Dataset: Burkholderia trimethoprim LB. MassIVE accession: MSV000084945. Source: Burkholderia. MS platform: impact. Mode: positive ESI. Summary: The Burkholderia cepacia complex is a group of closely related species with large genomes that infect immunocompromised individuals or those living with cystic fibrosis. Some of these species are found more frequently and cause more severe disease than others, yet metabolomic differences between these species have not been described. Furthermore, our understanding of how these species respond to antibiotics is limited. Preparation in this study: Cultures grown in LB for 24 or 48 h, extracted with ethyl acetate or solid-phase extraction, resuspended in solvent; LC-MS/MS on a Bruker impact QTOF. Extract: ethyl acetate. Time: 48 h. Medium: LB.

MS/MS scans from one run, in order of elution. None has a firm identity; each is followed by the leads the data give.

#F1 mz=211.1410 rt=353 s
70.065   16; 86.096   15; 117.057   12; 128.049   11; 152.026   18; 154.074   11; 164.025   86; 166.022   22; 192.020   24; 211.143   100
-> Low-mass fragments fit 86.096 C5H12N+, 70.065 C4H8N+.

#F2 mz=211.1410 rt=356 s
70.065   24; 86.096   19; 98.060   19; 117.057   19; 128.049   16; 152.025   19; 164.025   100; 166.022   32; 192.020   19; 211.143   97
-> Low-mass fragments fit 86.096 C5H12N+, 70.065 C4H8N+.

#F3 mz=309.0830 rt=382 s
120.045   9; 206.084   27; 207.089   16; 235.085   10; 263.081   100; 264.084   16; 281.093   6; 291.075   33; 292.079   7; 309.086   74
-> Likely Flazin, O=C(O)c1cc2c([nH]c3ccccc32)c(-c2ccc(CO)o2)n1 (C17H12N2O4, [M+H]+). Likely class: Harmala alkaloids. Estimated probability 0.80.
Peak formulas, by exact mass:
120.045 C7H6NO+
235.085 C15H11N2O+ (C2H2O3 lost)
263.081 C16H11N2O2+ (CH2O2 lost)
281.093 C16H13N2O3+ (CO lost)
291.075 C17H11N2O3+ (H2O lost)
309.086 C17H13N2O4+ (precursor)
Structure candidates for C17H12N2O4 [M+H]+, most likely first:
Flazin, O=C(O)c1cc2c([nH]c3ccccc32)c(-c2ccc(CO)o2)n1, p=0.80
none of these, p=0.20

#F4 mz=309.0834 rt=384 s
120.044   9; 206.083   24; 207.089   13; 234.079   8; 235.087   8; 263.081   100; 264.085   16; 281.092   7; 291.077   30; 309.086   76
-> Likely Flazin, O=C(O)c1cc2c([nH]c3ccccc32)c(-c2ccc(CO)o2)n1 (C17H12N2O4, [M+H]+). Likely class: Harmala alkaloids. Estimated probability 0.80.
Peak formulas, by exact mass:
120.044 C7H6NO+
235.087 C15H11N2O+ (C2H2O3 lost)
263.081 C16H11N2O2+ (CH2O2 lost)
281.092 C16H13N2O3+ (CO lost)
291.077 C17H11N2O3+ (H2O lost)
309.086 C17H13N2O4+ (precursor)
Structure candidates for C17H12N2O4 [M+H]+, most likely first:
Flazin, O=C(O)c1cc2c([nH]c3ccccc32)c(-c2ccc(CO)o2)n1, p=0.80
none of these, p=0.20

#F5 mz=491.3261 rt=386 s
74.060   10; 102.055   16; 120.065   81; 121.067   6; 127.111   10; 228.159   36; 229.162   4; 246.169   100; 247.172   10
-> The ion at 246.169 would be the monomer if this is a proton-bound dimer. Low-mass fragments fit 120.065 C4H10NO3+, 102.055 C4H8NO2+, 74.060 C3H8NO+.

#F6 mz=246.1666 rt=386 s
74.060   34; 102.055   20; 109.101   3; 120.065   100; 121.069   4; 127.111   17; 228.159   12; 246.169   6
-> Not annotated.

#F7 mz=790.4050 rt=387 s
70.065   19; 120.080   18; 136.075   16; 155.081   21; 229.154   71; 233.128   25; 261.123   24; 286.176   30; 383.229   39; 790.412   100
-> Likely CCC(C)C(NC(=O)C1CCCN1C(=O)CNC(=O)C1CCCN1C(=O)C(Cc1ccccc1)NC(=O)C1CCCN1C(=O)C(N)Cc1ccc(O)cc1)C(=O)O or a close isomer (C41H55N7O9, [M+H]+). Estimated probability 0.75.
Peak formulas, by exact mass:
70.065 C4H8N+
120.080 C8H10N+
136.075 C8H10NO+
155.081 C7H11N2O2+
229.154 C11H21N2O3+
233.128 C13H17N2O2+
261.123 C14H17N2O3+
790.412 C41H56N7O9+ (precursor)
Structure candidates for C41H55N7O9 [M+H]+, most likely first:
CCC(C)C(NC(=O)C1CCCN1C(=O)CNC(=O)C1CCCN1C(=O)C(Cc1ccccc1)NC(=O)C1CCCN1C(=O)C(N)Cc1ccc(O)cc1)C(=O)O, p=0.75
none of these, p=0.25

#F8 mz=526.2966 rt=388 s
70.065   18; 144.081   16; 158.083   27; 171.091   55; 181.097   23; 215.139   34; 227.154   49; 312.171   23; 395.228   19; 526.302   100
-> Best ion formula, uncertain: C28H40N5O5+. Estimated probability 0.66.
Peak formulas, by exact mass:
70.065 C4H8N+
144.081 C10H10N+
171.091 C11H11N2+
181.097 C9H13N2O2+
215.139 C10H19N2O3+
227.154 C15H19N2+
312.171 C18H22N3O2+
395.228 C19H31N4O5+
526.302 C28H40N5O5+ (precursor)
Structure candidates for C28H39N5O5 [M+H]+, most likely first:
CC(C)CC1NC(C(=O)NCC(=O)N2CCCC2C(=O)NC(C(=O)O)C(C)C)Cc2c[nH]c3cccc1c23 (in silico), p=0.11
none of these, p=0.89

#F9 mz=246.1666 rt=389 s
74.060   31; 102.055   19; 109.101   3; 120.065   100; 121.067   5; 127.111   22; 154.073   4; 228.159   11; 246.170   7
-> Unknown.

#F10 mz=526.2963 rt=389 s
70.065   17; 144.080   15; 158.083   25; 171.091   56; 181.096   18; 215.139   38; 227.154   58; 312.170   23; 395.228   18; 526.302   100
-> Best ion formula, uncertain: C28H40N5O5+. Estimated probability 0.66.
Peak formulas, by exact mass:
70.065 C4H8N+
144.080 C10H10N+
171.091 C11H11N2+
181.096 C9H13N2O2+
215.139 C10H19N2O3+
227.154 C15H19N2+
312.170 C18H22N3O2+
395.228 C19H31N4O5+
526.302 C28H40N5O5+ (precursor)
Structure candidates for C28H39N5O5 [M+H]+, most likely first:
CC(C)CC1NC(C(=O)NCC(=O)N2CCCC2C(=O)NC(C(=O)O)C(C)C)Cc2c[nH]c3cccc1c23 (in silico), p=0.11
none of these, p=0.89

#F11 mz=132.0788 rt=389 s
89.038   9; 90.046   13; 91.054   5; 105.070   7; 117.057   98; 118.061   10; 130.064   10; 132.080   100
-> Low-mass fragments fit 89.038 C7H5+.

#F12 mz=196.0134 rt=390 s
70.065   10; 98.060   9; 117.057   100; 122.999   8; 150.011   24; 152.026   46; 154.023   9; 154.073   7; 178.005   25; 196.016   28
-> C9H7ClNO2+; most likely C9H6ClNO2 as [M+H]+. No structure assigned. Likely class: Indoles and derivatives. Estimated probability 0.89.
Peak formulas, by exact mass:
122.999 C7H4Cl+ (C2H3NO2 lost)
150.011 C8H5ClN+ (CH2O2 lost)
152.026 C8H7ClN+ (CO2 lost)
178.005 C9H5ClNO+ (H2O lost)
196.016 C9H7ClNO2+ (precursor)
Structure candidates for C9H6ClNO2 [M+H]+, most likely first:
5-Chloroindole-2-carboxylic acid, O=C(O)c1cc2cc(Cl)ccc2[nH]1, p=0.11
none of these, p=0.89

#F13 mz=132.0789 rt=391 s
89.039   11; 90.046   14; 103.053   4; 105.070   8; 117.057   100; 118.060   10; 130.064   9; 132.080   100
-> Low-mass fragments fit 89.039 C7H5+.

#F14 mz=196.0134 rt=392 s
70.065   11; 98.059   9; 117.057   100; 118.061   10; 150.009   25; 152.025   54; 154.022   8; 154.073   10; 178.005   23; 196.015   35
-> C9H7ClNO2+; most likely C9H6ClNO2 as [M+H]+. No structure assigned. Likely class: Indoles and derivatives. Estimated probability 0.89.
Peak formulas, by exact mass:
150.009 C8H5ClN+ (CH2O2 lost)
152.025 C8H7ClN+ (CO2 lost)
178.005 C9H5ClNO+ (H2O lost)
196.015 C9H7ClNO2+ (precursor)
Structure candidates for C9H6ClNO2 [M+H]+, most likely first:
5-Chloroindole-2-carboxylic acid, O=C(O)c1cc2cc(Cl)ccc2[nH]1, p=0.11
none of these, p=0.89

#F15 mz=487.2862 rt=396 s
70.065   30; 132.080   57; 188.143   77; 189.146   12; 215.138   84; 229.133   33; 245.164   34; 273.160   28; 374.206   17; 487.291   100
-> C26H39N4O5+; most likely C26H38N4O5 as [M+H]+. No structure assigned. Estimated probability 0.77.
Peak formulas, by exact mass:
70.065 C4H8N+
132.080 C9H10N+
188.143 C13H18N+
215.138 C10H19N2O3+
229.133 C14H17N2O+
245.164 C15H21N2O+
273.160 C16H21N2O2+
374.206 C20H28N3O4+
487.291 C26H39N4O5+ (precursor)

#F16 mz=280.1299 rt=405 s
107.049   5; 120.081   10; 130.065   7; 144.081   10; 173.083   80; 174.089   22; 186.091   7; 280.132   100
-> C18H18NO2+; most likely C18H17NO2 as [M+H]+. No structure assigned. Likely class: Quinolines and derivatives. Estimated probability 0.85.
Peak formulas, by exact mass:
107.049 C7H7O+
120.081 C8H10N+
130.065 C9H8N+
144.081 C10H10N+
186.091 C12H12NO+ (C6H6O lost)
280.132 C18H18NO2+ (precursor)

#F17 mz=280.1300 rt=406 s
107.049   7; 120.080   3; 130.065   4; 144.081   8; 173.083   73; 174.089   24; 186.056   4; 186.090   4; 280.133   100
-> C18H18NO2+; most likely C18H17NO2 as [M+H]+. No structure assigned. Likely class: Quinolines and derivatives. Estimated probability 0.85.
Peak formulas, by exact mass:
107.049 C7H7O+
120.080 C8H10N+
130.065 C9H8N+
144.081 C10H10N+
186.056 C11H8NO2+ (C7H10 lost)
186.090 C12H12NO+ (C6H6O lost)
280.133 C18H18NO2+ (precursor)

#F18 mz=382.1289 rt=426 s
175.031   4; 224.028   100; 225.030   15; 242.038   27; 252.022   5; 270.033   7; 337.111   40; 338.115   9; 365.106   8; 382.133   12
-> Ranked ion formulas (unconfirmed): C21H21ClN3O2+, score 0.42.

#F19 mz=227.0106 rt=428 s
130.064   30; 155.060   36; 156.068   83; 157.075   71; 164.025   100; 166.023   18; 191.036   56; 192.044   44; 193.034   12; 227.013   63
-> C10H9Cl2N2+; most likely C10H8Cl2N2 as [M+H]+. No structure assigned. Estimated probability 0.87.
Peak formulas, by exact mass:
130.064 C9H8N+ (CHCl2N lost)
157.075 C10H9N2+ (Cl2 lost)
164.025 C9H7ClN+ (CH2ClN lost)
191.036 C10H8ClN2+ (HCl lost)
227.013 C10H9Cl2N2+ (precursor)
Structure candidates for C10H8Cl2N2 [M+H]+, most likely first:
aminopyrrolnitrin, Nc1c(Cl)cccc1-c1c[nH]cc1Cl, p=0.34
none of these, p=0.66

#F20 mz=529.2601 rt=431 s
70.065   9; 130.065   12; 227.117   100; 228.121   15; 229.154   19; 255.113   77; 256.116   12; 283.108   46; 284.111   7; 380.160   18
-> C27H37N4O7+; most likely C27H36N4O7 as [M+H]+. No structure assigned. This ion alone may not settle the call. Estimated probability 0.71.
Peak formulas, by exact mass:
70.065 C4H8N+
130.065 C9H8N+
227.117 C14H15N2O+
229.154 C11H21N2O3+
255.113 C15H15N2O2+
283.108 C16H15N2O3+
380.160 C21H22N3O4+

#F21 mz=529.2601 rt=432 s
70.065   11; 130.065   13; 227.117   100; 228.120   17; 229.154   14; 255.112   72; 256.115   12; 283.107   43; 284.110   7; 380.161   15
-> Best ion formula, uncertain: C27H37N4O7+. This ion alone may not settle the call. Estimated probability 0.72.
Peak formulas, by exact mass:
70.065 C4H8N+
130.065 C9H8N+
227.117 C14H15N2O+
229.154 C11H21N2O3+
255.112 C15H15N2O2+
283.107 C16H15N2O3+

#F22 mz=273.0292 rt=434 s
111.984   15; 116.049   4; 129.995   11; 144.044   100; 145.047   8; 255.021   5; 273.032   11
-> C13H9N2O3S+; most likely C13H8N2O3S as [M+H]+. No structure assigned. Estimated probability 0.73.
Peak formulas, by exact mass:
111.984 C4H2NOS+
129.995 C4H4NO2S+
144.044 C9H6NO+
255.021 C13H7N2O2S+ (H2O lost)
273.032 C13H9N2O3S+ (precursor)
Structure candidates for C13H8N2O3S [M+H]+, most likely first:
Indolokine A5, O=C(O)c1csc(C(=O)c2c[nH]c3ccccc23)n1, p=0.14
1H-indole-3-carbonyl 1,3-thiazole-4-carboxylate, O=C(OC(=O)c1c[nH]c2ccccc12)c1cscn1, p=0.07
none of these, p=0.79

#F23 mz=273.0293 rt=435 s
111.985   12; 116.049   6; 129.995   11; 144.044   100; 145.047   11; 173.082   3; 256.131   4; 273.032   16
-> Likely Indolokine A5, O=C(O)c1csc(C(=O)c2c[nH]c3ccccc23)n1 (C13H8N2O3S, [M+H]+). Likely class: Indoles and derivatives. Estimated probability 0.74.
Peak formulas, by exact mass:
111.985 C4H2NOS+
116.049 C8H6N+ from *c1c[nH]c2ccccc12
129.995 C4H4NO2S+ from *c1nc(C(=O)O)cs1
144.044 C9H6NO+ from *C(=O)c1c[nH]c2ccccc12
273.032 C13H9N2O3S+ (precursor)
Structure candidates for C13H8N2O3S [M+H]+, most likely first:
Indolokine A5, O=C(O)c1csc(C(=O)c2c[nH]c3ccccc23)n1, p=0.74
1H-indole-3-carbonyl 1,3-thiazole-4-carboxylate, O=C(OC(=O)c1c[nH]c2ccccc12)c1cscn1, p=0.03
none of these, p=0.23

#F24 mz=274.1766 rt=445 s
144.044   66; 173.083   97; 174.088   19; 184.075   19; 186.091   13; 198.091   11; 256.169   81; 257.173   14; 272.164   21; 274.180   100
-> C17H24NO2+; most likely C17H23NO2 as [M+H]+. No structure assigned. Estimated probability 0.78.
Peak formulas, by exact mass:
144.044 C9H6NO+
186.091 C12H12NO+ (C5H12O lost)
256.169 C17H22NO+ (H2O lost)
274.180 C17H24NO2+ (precursor)

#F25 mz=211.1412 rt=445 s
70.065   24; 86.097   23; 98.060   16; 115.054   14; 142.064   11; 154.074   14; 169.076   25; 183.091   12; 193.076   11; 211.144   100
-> Low-mass fragments fit 86.097 C5H12N+, 70.065 C4H8N+.

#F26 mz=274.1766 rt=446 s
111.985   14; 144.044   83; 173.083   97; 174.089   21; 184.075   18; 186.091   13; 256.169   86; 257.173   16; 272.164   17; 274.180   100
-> C17H24NO2+; most likely C17H23NO2 as [M+H]+. No structure assigned. Estimated probability 0.78.
Peak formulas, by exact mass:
144.044 C9H6NO+
186.091 C12H12NO+ (C5H12O lost)
256.169 C17H22NO+ (H2O lost)
274.180 C17H24NO2+ (precursor)

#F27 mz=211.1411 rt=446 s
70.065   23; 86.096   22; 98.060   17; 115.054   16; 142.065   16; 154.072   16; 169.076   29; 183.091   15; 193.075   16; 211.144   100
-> Low-mass fragments fit 86.096 C5H12N+, 70.065 C4H8N+.

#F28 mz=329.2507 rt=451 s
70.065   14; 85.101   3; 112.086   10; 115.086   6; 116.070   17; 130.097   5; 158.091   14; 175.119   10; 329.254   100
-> C16H33N4O3+; most likely C16H32N4O3 as [M+H]+. No structure assigned. Estimated probability 0.77.
Peak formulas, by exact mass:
70.065 C4H8N+
85.101 C6H13+
112.086 C5H10N3+
115.086 C5H11N2O+
116.070 C5H10NO2+
130.097 C5H12N3O+
158.091 C6H12N3O2+
175.119 C6H15N4O2+
329.254 C16H33N4O3+ (precursor)

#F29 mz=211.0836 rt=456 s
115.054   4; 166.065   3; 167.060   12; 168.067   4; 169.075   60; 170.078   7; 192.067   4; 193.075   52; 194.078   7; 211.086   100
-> C13H11N2O+; most likely C13H10N2O as [M+H]+. No structure assigned. Estimated probability 0.90.
Peak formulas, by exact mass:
115.054 C9H7+ (C4H4N2O lost)
166.065 C12H8N+ (CH3NO lost)
167.060 C11H7N2+ (C2H4O lost)
169.075 C11H9N2+ (C2H2O lost)
193.075 C13H9N2+ (H2O lost)
211.086 C13H11N2O+ (precursor)
Structure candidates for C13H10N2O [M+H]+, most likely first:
1-acetyl beta carboline, CC(=O)c1nccc2c1[nH]c1ccccc12, p=0.28
none of these, p=0.72

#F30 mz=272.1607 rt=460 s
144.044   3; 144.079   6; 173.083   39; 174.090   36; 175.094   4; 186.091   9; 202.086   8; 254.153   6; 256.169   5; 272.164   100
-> Ranked ion formulas (unconfirmed): C12H22N3O4+, score 0.88. If right, neutral C12H21N3O4, [M+H]+. If C12H22N3O4+: peaks explained: 174.090 C11H12NO+, 144.079 C10H10N+, 144.044 C9H6NO+.

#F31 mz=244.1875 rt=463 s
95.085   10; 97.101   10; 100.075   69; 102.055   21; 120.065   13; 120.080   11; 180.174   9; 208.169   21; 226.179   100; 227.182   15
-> C13H26NO3+; most likely C13H25NO3 as [M+H]+. No structure assigned. Estimated probability 0.82.
Peak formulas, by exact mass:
95.085 C7H11+
97.101 C7H13+
100.075 C5H10NO+
102.055 C4H8NO2+
120.065 C4H10NO3+
120.080 C8H10N+
180.174 C12H22N+ (CH2O2 + H2O lost)
208.169 C13H22NO+ (2 H2O lost)
226.179 C13H24NO2+ (H2O lost)

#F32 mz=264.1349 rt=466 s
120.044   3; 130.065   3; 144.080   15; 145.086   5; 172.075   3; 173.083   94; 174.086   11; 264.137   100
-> Best ion formula, uncertain: C18H18NO+. Estimated probability 0.54.
Peak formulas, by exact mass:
144.080 C10H10N+
264.137 C18H18NO+ (precursor)
Structure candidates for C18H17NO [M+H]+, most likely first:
3-methyl-2-(2-phenylethyl)-1H-quinolin-4-one, Cc1c(CCc2ccccc2)[nH]c2ccccc2c1=O, p=0.30
none of these, p=0.70

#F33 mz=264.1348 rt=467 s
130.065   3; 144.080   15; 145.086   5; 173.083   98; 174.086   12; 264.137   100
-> Best ion formula, uncertain: C18H18NO+. Estimated probability 0.54.
Peak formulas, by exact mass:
144.080 C10H10N+
264.137 C18H18NO+ (precursor)
Structure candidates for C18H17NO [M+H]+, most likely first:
3-methyl-2-(2-phenylethyl)-1H-quinolin-4-one, Cc1c(CCc2ccccc2)[nH]c2ccccc2c1=O, p=0.30
none of these, p=0.70

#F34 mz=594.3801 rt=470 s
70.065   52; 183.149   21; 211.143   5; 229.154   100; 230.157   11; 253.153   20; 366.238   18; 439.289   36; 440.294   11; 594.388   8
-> C30H52N5O7+; most likely C30H51N5O7 as [M+H]+. No structure assigned. A better scan would help confirm this. Estimated probability 0.71.
Peak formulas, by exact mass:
70.065 C4H8N+
183.149 C10H19N2O+
211.143 C11H19N2O2+
229.154 C11H21N2O3+
253.153 C13H21N2O3+
366.238 C19H32N3O4+
439.289 C22H39N4O5+
594.388 C30H52N5O7+ (precursor)
